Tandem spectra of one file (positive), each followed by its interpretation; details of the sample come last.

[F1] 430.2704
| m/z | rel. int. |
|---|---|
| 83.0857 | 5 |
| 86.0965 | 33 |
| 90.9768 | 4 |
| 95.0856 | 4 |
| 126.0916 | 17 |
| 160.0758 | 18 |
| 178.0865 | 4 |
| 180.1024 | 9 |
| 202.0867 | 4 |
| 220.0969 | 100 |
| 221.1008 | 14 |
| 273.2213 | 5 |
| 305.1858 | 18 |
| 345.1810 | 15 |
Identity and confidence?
Fragments: 345.1810 C19H25N2O4+, 305.1858 C17H25N2O3+, 220.0969 C12H14NO3+, 160.0758 C10H10NO+, 126.0916 C7H12NO+, 86.0965 C5H12N+. Tentative composition C24H36N3O4+. (p = 0.65). Retention 236 s.

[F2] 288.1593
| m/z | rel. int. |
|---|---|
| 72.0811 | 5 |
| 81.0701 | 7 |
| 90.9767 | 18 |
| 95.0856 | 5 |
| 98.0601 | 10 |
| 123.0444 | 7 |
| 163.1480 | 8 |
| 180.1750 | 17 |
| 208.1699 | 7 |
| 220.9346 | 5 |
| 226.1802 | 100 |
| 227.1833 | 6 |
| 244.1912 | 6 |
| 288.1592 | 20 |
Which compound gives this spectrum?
Tentative composition C17H22NO3+. Some main peaks are unassigned, so the spectrum may be mixed. Retention 227 s.

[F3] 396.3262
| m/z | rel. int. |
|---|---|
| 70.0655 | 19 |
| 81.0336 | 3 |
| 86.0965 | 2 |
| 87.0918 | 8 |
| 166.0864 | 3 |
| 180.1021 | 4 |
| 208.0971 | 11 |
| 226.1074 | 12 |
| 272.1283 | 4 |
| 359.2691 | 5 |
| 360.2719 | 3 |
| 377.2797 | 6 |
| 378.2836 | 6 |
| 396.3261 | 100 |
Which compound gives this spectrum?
Tentative composition C27H42NO+. Retention 228 s.

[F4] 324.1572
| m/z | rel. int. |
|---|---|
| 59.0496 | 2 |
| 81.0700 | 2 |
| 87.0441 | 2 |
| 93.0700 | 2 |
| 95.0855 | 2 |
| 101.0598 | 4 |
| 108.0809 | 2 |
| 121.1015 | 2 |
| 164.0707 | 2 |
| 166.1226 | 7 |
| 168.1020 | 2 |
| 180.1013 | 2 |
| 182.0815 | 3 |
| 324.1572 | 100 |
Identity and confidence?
C18H23NNaO3+; most likely C18H23NO3 as [M+Na]+. No structure assigned. This ion alone may not settle the call. (p = 0.88). Retention 237 s.

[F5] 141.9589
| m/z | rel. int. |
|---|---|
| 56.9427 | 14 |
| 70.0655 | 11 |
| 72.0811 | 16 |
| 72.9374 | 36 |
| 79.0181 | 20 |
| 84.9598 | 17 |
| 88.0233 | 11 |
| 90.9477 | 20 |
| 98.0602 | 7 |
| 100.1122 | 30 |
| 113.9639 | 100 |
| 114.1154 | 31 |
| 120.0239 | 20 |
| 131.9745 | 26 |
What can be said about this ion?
Reads as inorganic or metal-containing ion. (p = 0.80). Retention 257 s.

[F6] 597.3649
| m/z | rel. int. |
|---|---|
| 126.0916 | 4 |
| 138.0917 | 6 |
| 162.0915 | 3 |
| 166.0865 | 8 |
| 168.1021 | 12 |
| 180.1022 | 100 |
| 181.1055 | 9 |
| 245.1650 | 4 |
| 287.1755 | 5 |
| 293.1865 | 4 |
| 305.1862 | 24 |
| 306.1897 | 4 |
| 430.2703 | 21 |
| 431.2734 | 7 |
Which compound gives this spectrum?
Fragment formulas: 430.2703 C24H36N3O4+, 305.1862 C17H25N2O3+, 180.1022 C10H14NO2+, 168.1021 C9H14NO2+, 166.0865 C9H12NO2+, 138.0917 C8H12NO+. Tentatively Stercobilinogen, CCC1C(=O)NC(Cc2[nH]c(Cc3[nH]c(CC4NC(=O)C(C)C4CC)c(C)c3CCC(=O)O)c(CCC(=O)O)c2C)C1C (C33H48N4O6, [M+H]+). (p = 0.60). Retention 238 s.
Structure candidates for C33H48N4O6 [M+H]+, most likely first: Stercobilinogen, CCC1C(=O)NC(Cc2[nH]c(Cc3[nH]c(CC4NC(=O)C(C)C4CC)c(C)c3CCC(=O)O)c(CCC(=O)O)c2C)C1C, p=60% | other, p=40%

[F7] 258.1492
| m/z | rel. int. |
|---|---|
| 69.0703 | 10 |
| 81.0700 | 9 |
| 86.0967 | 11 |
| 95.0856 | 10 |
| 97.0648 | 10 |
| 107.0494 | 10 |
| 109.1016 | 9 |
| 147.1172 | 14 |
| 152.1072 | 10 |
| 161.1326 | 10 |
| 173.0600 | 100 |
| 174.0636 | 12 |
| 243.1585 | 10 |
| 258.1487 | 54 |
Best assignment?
Fragments: 173.0600 C11H9O2+, 147.1172 C11H15+, 86.0967 C5H12N+. C16H20NO2+; most likely C16H19NO2 as [M+H]+. No structure assigned. (p = 0.81). Retention 238 s.

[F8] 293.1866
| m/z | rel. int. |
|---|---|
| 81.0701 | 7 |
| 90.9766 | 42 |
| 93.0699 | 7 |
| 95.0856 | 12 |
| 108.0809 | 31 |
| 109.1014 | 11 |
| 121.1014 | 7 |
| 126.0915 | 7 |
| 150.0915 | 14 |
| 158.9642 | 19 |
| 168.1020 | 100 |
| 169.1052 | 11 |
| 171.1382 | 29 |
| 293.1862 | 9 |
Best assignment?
Tentative composition C16H25N2O3+. This scan alone may not settle the call. (p = 0.88). Retention 258 s.

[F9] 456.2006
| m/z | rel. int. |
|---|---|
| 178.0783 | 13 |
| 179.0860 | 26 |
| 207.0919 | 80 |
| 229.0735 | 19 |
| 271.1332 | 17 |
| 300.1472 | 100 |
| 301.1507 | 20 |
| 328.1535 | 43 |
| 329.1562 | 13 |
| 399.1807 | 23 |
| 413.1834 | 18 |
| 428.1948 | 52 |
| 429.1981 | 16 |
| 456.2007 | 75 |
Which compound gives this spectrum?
Tentatively CCC=CC(=O)N(Cc1ccc(-c2ccccc2-c2nn[nH]n2)cc1)C(C(=O)O)C(C)C or a related isomer (C24H27N5O3, [M+Na]+). (p = 0.50). Retention 260 s.
Structure candidates for C24H27N5O3 [M+Na]+, most likely first: CCC=CC(=O)N(Cc1ccc(-c2ccccc2-c2nn[nH]n2)cc1)C(C(=O)O)C(C)C, p=32% | other, p=68%

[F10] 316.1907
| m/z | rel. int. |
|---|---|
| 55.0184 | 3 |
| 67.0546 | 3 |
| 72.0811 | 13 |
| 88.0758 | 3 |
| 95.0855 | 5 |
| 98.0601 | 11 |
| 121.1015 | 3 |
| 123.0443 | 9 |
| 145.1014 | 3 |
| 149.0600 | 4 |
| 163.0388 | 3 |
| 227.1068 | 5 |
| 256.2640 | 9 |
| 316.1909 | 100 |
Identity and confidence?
C19H26NO3+; most likely C19H25NO3 as [M+H]+. No structure assigned. (p = 0.78). Retention 251 s.

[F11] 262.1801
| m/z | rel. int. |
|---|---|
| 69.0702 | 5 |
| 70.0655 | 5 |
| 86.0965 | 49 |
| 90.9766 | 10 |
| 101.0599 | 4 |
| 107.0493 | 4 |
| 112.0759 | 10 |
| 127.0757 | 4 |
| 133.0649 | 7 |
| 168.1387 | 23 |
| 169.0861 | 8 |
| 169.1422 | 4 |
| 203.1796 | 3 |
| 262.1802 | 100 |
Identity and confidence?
C16H24NO2+; most likely C16H23NO2 as [M+H]+. No structure assigned. (p = 0.85). Retention 239 s.
Structure candidates for C16H23NO2 [M+H]+, most likely first: O=C(CCCCc1ccc(O)cc1)N1CCCCC1 (in silico), p=21% | 5-(2-hydroxyphenyl)-1-piperidin-1-ylpentan-1-one, O=C(CCCCc1ccccc1O)N1CCCCC1, p=5% | other, p=74%

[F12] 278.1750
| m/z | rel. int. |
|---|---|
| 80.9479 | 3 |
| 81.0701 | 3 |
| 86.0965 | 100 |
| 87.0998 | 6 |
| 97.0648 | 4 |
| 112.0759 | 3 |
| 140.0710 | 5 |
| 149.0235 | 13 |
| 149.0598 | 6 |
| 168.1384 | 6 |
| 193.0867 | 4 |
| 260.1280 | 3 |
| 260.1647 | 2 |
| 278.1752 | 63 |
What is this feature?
Peaks explained: 149.0235 C8H5O3+, 86.0965 C5H12N+. Likely O=C(CCCCc1ccc(O)c(O)c1)N1CCCCC1 (C16H23NO3, [M+H]+). (p = 0.77). Retention 228 s.
Structure candidates for C16H23NO3 [M+H]+, most likely first: O=C(CCCCc1ccc(O)c(O)c1)N1CCCCC1, p=77% | other, p=23%

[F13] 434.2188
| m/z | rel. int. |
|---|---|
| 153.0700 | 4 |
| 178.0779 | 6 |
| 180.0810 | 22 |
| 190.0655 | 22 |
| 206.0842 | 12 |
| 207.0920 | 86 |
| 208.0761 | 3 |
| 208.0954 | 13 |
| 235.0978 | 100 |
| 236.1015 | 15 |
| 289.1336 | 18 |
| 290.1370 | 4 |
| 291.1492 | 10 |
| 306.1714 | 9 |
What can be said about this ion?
Composition C24H28N5O3+; not identified further. (p = 0.95). Retention 259 s.
Structure candidates, most likely first: Valeryl-4-hydroxyvalsartan, CC(O)CCC(=O)N(Cc1ccc(-c2ccccc2-c2nn[nH]n2)cc1)C(C(=O)O)C(C)C as [M+H-H2O]+, p=30% | C=CCCC(=O)N(Cc1ccc(-c2ccccc2-c2nn[nH]n2)cc1)C(C(=O)O)C(C)C as [M+H]+, p=27% | other, p=43%

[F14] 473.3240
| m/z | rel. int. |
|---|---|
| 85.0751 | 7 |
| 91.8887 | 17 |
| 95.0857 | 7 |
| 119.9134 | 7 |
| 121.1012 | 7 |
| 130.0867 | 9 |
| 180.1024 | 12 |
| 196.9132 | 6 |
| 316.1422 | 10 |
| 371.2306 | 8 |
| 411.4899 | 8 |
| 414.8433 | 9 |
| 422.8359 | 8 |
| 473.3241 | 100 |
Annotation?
Composition C27H46NaO5+; not identified further. This ion alone may not settle the call. Retention 246 s.

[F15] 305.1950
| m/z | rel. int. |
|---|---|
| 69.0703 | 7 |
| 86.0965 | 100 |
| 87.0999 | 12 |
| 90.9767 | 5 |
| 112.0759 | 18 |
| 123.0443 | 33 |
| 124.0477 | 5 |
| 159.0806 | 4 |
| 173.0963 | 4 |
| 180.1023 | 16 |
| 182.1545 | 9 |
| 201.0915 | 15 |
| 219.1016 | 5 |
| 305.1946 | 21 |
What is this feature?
Small ions: 112.0759 C6H10NO+, 86.0965 C5H12N+, 69.0703 C5H9+. Retention 243 s.
